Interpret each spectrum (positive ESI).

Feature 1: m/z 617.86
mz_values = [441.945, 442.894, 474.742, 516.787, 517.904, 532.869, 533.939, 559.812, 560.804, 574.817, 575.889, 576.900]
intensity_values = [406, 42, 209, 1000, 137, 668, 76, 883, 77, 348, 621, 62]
Likely inorganic or metal-containing ion. Estimated probability 0.65. Observed at 955 s.

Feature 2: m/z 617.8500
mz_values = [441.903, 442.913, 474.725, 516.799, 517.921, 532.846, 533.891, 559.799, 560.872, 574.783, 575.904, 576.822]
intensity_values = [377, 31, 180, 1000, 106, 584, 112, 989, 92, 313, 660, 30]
Likely inorganic or metal-containing ion. Estimated probability 0.65. Observed at 961 s.

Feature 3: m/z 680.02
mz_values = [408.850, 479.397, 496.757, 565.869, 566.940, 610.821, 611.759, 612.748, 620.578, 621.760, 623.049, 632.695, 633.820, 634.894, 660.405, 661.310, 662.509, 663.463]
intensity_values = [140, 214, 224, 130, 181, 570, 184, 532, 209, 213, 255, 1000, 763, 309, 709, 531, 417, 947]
Likely inorganic or metal-containing ion. Estimated probability 0.65. Observed at 2659 s.

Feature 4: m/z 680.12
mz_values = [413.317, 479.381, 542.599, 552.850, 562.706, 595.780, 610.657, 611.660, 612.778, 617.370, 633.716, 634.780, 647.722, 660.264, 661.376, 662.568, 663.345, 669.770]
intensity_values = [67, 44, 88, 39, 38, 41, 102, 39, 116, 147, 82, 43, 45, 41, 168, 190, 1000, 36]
Likely inorganic or metal-containing ion. Estimated probability 0.65. Observed at 2984 s.

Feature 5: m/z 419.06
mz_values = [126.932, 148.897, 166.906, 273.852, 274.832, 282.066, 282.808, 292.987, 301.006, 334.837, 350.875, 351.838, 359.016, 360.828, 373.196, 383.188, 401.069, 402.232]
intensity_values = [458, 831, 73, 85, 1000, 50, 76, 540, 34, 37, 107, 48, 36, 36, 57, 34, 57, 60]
Likely inorganic or metal-containing ion. Estimated probability 0.65. Observed at 3882 s.

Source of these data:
Sample origin: Ostreococcus marinus
Mass spectrometer: LTQ XL
Preparation in this study: Total lipid extracts of phytoplankton cultures analysed by LC-MS on an LTQ XL in positive ion mode.
Extract: total lipid extract
Method: LTQ XL, positive mode
Title: Eukaryotic marine phytoplankton cultures total lipid extracts positive mode
